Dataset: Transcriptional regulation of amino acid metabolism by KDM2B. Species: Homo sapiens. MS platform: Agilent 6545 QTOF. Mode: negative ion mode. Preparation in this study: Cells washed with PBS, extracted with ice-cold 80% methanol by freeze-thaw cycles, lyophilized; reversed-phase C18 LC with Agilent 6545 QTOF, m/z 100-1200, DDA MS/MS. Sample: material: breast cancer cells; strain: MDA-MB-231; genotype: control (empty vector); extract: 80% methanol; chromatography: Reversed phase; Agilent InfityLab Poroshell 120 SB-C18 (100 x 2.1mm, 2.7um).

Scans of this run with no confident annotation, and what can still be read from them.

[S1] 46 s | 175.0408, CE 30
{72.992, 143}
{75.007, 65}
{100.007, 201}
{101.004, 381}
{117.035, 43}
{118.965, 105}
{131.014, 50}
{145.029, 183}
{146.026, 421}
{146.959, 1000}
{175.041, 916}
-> Precursor loses CH2O to 145.029, C2H5NO2 to 100.007.

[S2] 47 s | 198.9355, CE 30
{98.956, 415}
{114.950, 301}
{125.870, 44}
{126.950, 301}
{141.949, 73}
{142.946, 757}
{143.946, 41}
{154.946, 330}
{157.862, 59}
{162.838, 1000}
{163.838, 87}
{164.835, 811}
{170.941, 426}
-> Reads as inorganic or metal-containing ion. Confidence 0.80.

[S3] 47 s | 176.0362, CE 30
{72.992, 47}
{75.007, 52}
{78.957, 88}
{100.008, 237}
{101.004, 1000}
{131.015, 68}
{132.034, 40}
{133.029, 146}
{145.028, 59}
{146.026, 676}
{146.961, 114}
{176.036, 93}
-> Precursor loses CH2O to 146.026, HNCO to 133.029, C2H5NO2 to 101.004.

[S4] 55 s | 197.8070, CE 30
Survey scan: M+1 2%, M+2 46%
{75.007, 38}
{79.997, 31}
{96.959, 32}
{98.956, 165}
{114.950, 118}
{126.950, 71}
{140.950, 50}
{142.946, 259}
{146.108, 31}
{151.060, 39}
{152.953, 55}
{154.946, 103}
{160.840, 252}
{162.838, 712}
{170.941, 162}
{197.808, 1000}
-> Reads as inorganic or metal-containing ion. Confidence 0.80.

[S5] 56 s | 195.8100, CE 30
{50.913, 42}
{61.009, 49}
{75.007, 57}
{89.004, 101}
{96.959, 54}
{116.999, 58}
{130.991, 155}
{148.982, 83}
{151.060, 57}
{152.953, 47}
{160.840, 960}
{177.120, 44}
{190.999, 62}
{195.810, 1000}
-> Reads as inorganic or metal-containing ion. Confidence 0.80. The spectrum may be mixed.

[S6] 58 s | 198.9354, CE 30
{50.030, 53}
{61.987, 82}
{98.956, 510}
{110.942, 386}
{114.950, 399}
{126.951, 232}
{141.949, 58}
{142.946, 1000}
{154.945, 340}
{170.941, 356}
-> Reads as inorganic or metal-containing ion. Confidence 0.80.

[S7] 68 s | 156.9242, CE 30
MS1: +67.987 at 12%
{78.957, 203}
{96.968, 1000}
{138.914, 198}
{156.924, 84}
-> Reads as inorganic or metal-containing ion. Confidence 0.80.

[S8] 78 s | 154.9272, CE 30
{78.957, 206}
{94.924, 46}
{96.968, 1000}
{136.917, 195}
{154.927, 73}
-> Reads as inorganic or metal-containing ion. Confidence 0.80.

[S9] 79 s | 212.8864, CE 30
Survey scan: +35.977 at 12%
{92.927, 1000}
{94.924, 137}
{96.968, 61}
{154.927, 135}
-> Reads as inorganic or metal-containing ion. Confidence 0.80.

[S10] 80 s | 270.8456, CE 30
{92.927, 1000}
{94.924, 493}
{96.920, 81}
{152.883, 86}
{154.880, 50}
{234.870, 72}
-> Reads as inorganic or metal-containing ion. Confidence 0.80.

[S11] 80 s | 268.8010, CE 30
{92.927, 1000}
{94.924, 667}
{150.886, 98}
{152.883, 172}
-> Reads as inorganic or metal-containing ion. Confidence 0.80.

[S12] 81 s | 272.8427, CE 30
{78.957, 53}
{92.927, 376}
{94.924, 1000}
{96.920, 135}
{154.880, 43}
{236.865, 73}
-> Reads as inorganic or metal-containing ion. Confidence 0.80.

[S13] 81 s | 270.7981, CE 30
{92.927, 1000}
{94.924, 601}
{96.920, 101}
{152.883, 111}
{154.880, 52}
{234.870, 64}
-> Reads as inorganic or metal-containing ion. Confidence 0.80.

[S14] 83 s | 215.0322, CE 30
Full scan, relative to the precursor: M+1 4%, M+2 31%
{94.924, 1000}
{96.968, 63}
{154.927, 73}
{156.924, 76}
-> Reads as inorganic or metal-containing ion. Confidence 0.80.

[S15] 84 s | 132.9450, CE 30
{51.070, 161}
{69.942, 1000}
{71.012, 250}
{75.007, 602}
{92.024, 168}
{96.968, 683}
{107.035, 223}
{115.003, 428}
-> Reads as inorganic or metal-containing ion. A better scan would help confirm this. Confidence 0.78.

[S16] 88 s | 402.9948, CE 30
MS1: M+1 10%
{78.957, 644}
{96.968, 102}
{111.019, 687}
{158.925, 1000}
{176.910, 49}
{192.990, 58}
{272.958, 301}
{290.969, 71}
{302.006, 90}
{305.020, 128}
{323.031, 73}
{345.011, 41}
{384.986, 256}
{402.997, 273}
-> Composition C9H13N2O12P2-; not identified further.
